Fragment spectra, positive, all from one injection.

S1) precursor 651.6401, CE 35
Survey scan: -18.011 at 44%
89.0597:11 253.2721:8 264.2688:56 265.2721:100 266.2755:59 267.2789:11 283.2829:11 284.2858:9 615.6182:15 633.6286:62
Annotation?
C41H83N2O3+; most likely C41H82N2O3 as [M+H]+. No structure assigned. Some main peaks are unassigned, so the spectrum may be mixed. RT 592 s.

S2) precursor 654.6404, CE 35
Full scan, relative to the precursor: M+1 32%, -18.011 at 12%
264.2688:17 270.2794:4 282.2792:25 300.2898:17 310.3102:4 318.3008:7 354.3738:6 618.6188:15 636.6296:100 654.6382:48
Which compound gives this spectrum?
Likely the lipid Cer 41:0;O3 (C41H83NO4, [M+H]+). Confidence 0.76. RT 592 s.

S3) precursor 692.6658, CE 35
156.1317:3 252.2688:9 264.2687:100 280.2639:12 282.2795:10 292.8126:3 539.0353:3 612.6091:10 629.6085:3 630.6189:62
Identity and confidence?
Best ion formula, uncertain: C43H86N3O3+. Another ion of the same compound would help confirm this. Confidence 0.82. RT 593 s.

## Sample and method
Sample origin: Homo sapiens
Mass spectrometer: Obitrap ID-X Tribrid
Run details: decomposition stage: Skeletonised; method: reversed-phase C18, positive ESI, lipidomics; material: tibial bone; clinical group: deceased body donor; time: 834 days post-mortem
Project: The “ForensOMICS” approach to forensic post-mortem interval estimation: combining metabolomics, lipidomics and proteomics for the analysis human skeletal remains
